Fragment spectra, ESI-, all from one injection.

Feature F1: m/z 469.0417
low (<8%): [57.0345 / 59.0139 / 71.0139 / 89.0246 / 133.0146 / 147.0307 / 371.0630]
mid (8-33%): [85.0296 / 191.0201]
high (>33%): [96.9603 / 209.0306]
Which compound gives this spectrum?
Low-mass fragments fit 85.0296 C4H5O2-. Tentative formulas, best first: C18H18ClN4O5S2- 0.14. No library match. Collision energy 27.5.

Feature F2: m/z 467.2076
low (<8%): [131.0505 [C9H7O-]]
mid (8-33%): [94.0425 [C6H6O-•] / 133.0663 [C9H9O-] / 165.0554 [C9H9O3-] / 169.0870 [C9H13O3-] / 197.0821 [C10H13O4-] / 201.0552 [C12H9O3-] / 211.0400 [C13H7O3-] / 237.0932 [C16H13O2-] / 251.0719 [C16H11O3-] / 257.1192 [C16H17O3-] / 266.0944 / 270.0536 [C15H10O5-•] / 279.1027 [C18H15O3- loss of C9H16O4] / 281.1189 [C18H17O3- loss of C9H14O4] / 307.0985 [C19H15O4- loss of C8H16O3] / 354.1473 [C21H22O5-•] / 407.1869 [C25H27O5- loss of C2H4O2] / 423.2171]
high (>33%): [109.0660 [C7H9O-] / 119.0505 [C8H7O-] / 137.0609 [C8H9O2-] / 177.0560 [C10H9O3-] / 289.1450 [C17H21O4- loss of C10H10O3] / 339.1240 [C20H19O5- loss of C7H12O2] / 391.1922 [C25H27O4- loss of C2H4O3] / 435.1819 [C26H27O6- loss of CH4O] / 467.2075 [precursor]]
What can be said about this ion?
Ion formula probably C27H31O7-. Collision energy 27.5.

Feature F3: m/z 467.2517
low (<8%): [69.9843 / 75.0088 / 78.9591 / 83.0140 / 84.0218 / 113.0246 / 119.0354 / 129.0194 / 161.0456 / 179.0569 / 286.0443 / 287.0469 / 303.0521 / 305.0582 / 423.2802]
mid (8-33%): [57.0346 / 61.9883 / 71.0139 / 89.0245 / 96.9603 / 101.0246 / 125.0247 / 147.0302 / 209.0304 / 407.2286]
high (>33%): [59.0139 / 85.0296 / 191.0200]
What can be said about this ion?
Low-mass fragments fit 147.0302 C5H7O5-, 129.0194 C5H5O4-, 125.0247 C6H5O3-, 119.0354 C4H7O4-, 113.0246 C5H5O3-, 101.0246 C4H5O3-, 89.0245 C3H5O3-, 85.0296 C4H5O2-, 71.0139 C3H3O2-, 59.0139 C2H3O2-, 57.0346 C3H5O-. Tentative formulas, best first: C22H35N4O7- 0.17. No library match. Collision energy 27.5.

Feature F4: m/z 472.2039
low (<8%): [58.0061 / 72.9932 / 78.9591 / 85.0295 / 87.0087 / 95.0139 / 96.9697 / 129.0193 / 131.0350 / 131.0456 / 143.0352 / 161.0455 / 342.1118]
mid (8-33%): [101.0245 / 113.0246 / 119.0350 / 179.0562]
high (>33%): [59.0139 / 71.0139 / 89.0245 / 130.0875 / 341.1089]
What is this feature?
Low-mass fragments fit 161.0455 C6H9O5-, 130.0875 C6H12NO2-, 119.0350 C4H7O4-, 113.0246 C5H5O3-, 101.0245 C4H5O3-, 89.0245 C3H5O3-, 85.0295 C4H5O2-, 71.0139 C3H3O2-, 59.0139 C2H3O2-. No confident formula. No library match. Collision energy 27.5.

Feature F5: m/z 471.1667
low (<8%): [57.0344 [C3H5O-] / 61.9883 / 71.0138 [C3H3O2-] / 89.0244 / 109.0297 / 113.0246 / 121.0296 / 129.0558 / 137.0245 / 139.0398 / 165.0195 / 185.0244 / 196.0526 / 199.0395 / 201.0556 [C12H9O3-] / 240.0432 / 255.0303 / 274.0488 / 309.2064 / 326.0796]
mid (8-33%): [59.0139 [C2H3O2-] / 85.0661 [C5H9O-] / 119.0503 [C8H7O-] / 186.0322 [C11H6O3-•] / 255.0666 [C15H11O4-] / 283.0621 [C16H11O5- loss of C9H16O4] / 342.1057]
high (>33%): [341.1032 [C19H17O6- loss of C6H10O3]]
Which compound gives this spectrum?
Ion formula probably C25H27O9-. Collision energy 27.5.

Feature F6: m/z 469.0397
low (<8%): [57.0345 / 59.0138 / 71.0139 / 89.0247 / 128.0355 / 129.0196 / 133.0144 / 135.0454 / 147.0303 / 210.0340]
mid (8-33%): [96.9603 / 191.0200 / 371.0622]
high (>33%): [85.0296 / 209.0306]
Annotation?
Low-mass fragments fit 128.0355 C5H6NO3-, 85.0296 C4H5O2-, 71.0139 C3H3O2-, 59.0138 C2H3O2-. No confident formula. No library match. Collision energy 27.5.

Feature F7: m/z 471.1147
low (<8%): [89.0397 / 105.0347 / 178.0228]
mid (8-33%): [133.0297 [C8H5O2-] / 471.1144 [precursor]]
high (>33%): [177.0195 [C9H5O4-]]
Annotation?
Tentatively O=c1ccc2cc(OC3OC(COC4OCC(O)(CO)C4O)C(O)C(O)C3O)c(O)cc2o1 or a related isomer (C20H24O13, [M-H]-). Class: Coumarins and derivatives. Collision energy 27.5.
Possible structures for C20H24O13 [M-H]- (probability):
- 7% O=c1ccc2cc(OC3OC(COC4OCC(O)(CO)C4O)C(O)C(O)C3O)c(O)cc2o1
- 4% O=c1ccc2cc(O)c(OC3OC(COC4OCC(O)(CO)C4O)C(O)C(O)C3O)cc2o1
- 89% something else

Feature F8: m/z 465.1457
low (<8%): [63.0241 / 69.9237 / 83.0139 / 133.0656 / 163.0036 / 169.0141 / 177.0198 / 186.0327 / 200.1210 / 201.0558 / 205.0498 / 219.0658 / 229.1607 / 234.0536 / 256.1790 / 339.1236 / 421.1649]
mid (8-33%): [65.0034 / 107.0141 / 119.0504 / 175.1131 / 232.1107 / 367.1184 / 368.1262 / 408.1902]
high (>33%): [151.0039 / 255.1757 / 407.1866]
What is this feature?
Low-mass fragments fit 83.0139 C4H3O2-, 63.0241 C5H3-. No confident formula. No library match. Collision energy 27.5.

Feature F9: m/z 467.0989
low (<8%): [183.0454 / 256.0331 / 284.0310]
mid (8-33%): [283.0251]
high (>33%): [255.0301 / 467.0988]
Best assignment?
Likely formula C24H20O10 ([M-H]-, ion C24H19O10-). Collision energy 27.5.

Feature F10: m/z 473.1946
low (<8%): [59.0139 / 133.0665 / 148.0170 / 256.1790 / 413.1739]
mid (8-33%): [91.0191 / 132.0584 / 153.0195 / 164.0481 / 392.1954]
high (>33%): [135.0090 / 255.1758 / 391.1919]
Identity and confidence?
Low-mass fragments fit 59.0139 C2H3O2-. No confident formula. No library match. Collision energy 27.5.

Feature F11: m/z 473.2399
high (>33%): [59.0139 [C2H3O2-]]
Identity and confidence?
Ion formula probably C23H37O10-. Collision energy 27.5.

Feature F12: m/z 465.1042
low (<8%): [85.0296 [C4H5O2-] / 101.0246 [C4H5O3-] / 107.0139 / 109.0297 [C6H5O2-] / 113.0246 [C5H5O3-] / 123.0455 [C7H7O2-] / 149.0247 [C8H5O3-] / 199.0400 [C12H7O3-] / 241.0504 [C14H9O4-] / 286.0445 / 304.0542]
mid (8-33%): [57.0346 [C3H5O-] / 71.0139 [C3H3O2-] / 89.0245 [C3H5O3-] / 96.9602 / 151.0039 / 153.0197 [C7H5O4-] / 167.0354 [C8H7O4-] / 175.0403 [C10H7O3-] / 177.0195 [C9H5O4-] / 178.9989 / 217.0507 [C12H9O4-] / 275.0563 [C14H11O6- loss of C7H10O6] / 405.2134]
high (>33%): [59.0139 [C2H3O2-] / 125.0246 [C6H5O3-] / 285.0408 [C15H9O6- loss of C6H12O6] / 303.0514 [C15H11O7- loss of C6H10O5]]
Which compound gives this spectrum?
[M-H]- of C21H22O12; probably Taxifolin-3-glucoside, O=C1c2c(O)cc(O)cc2OC(c2ccc(O)c(O)c2)C1OC1OC(CO)C(O)C(O)C1O or a near isomer. Class: Flavonoids. Collision energy 27.5.

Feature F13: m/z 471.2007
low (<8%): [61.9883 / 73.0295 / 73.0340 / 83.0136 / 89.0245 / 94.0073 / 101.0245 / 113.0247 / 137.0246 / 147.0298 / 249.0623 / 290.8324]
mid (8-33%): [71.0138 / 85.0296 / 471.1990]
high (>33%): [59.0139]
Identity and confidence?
Low-mass fragments fit 113.0247 C5H5O3-, 89.0245 C3H5O3-, 85.0296 C4H5O2-, 71.0138 C3H3O2-, 59.0139 C2H3O2-. No confident formula. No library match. Collision energy 27.5.

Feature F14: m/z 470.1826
low (<8%): [127.0770 [C7H11O2-] / 136.9874 / 145.0671 / 148.0333 / 161.8813 / 175.0768 [C11H11O2-] / 177.0900 / 186.0325 / 213.1601 / 314.9998 / 323.1291 [C20H19O4- loss of C5H9NO4] / 380.1213 / 383.1497 [C22H23O6- loss of C3H5NO2] / 453.1907]
mid (8-33%): [59.0139 [C2H3O2-] / 119.0503 [C8H7O-] / 269.1397 [C14H21O5-] / 341.1394 [C20H21O5- loss of C5H7NO3] / 365.1384]
high (>33%): [61.9884]
Which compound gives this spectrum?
Ion formula probably C25H28NO8-. Collision energy 27.5.

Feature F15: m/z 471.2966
low (<8%): [70.9399 / 77.0852 / 80.9044 / 271.9934 / 339.0381]
mid (8-33%): [59.0137 [C2H3O2-] / 278.2208]
high (>33%): [277.2175 [C18H29O2- loss of C7H14O6]]
Best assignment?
Likely formula C25H44O8 ([M-H]-, ion C25H43O8-). Collision energy 27.5.

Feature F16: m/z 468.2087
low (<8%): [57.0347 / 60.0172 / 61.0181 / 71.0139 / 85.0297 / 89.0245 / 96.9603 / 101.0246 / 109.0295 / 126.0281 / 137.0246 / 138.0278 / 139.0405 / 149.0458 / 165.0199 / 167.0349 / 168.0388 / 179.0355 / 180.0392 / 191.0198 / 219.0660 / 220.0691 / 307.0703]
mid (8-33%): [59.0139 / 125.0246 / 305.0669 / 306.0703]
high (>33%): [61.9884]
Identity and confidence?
Low-mass fragments fit 125.0246 C6H5O3-, 85.0297 C4H5O2-, 71.0139 C3H3O2-, 59.0139 C2H3O2-. No confident formula. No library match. Collision energy 27.5.

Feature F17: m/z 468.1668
low (<8%): [59.0138 [C2H3O2-] / 67.9172 / 229.0673 [C17H9O-] / 272.7141 / 322.9632 / 414.4069]
mid (8-33%): [405.1697]
high (>33%): [61.9884]
Best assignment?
Ion formula probably C25H26NO8-. Collision energy 27.5.

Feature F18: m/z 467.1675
low (<8%): [61.9882 / 125.0246 [C6H5O3-] / 133.0144 [C4H5O5-] / 187.0883 [C11H11N2O-] / 201.1037 [C12H13N2O-] / 203.1190 [C12H15N2O-] / 306.1183]
mid (8-33%): [59.0139 [C2H3O2-] / 71.0138 [C3H3O2-] / 89.0247 [C3H5O3-] / 99.0453 [C5H7O2-] / 101.0245 [C4H5O3-] / 147.0299 [C5H7O5-] / 160.0645 [C9H8N2O-•] / 161.0454 [C6H9O5-] / 175.0879 [C10H11N2O-] / 191.0199 [C6H7O7-] / 203.0828 [C11H11N2O2-] / 229.0984 [C13H13N2O2-] / 324.1294 / 365.1353 [C17H21N2O7- loss of C4H6O3]]
high (>33%): [57.0346 [C3H5O-] / 85.0296 [C4H5O2-] / 161.0723 [C9H9N2O-] / 189.0672 [C10H9N2O2-] / 209.0305 [C6H9O8-] / 305.1148 [C15H17N2O5- loss of C6H10O5] / 323.1253 [C15H19N2O6- loss of C6H8O4]]
Annotation?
Ion formula probably C21H27N2O10-. Collision energy 27.5.

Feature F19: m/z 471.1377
low (<8%): [98.9560 / 128.0355 / 130.0227 / 177.0192 / 209.0300 / 211.0345 / 341.1096]
mid (8-33%): [85.0296 [C4H5O2-] / 101.0246 [C4H5O3-]]
high (>33%): [129.0196 [C5H5O4-]]
Which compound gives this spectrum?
Likely formula C17H28O15 ([M-H]-, ion C17H27O15-). Collision energy 27.5.

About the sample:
Study organism: Rhynchosia volubilis
MS platform: Q Exactive
Title: Reference metabolome of Rhynchosia volubilis, several tissues, redundant spectra removed
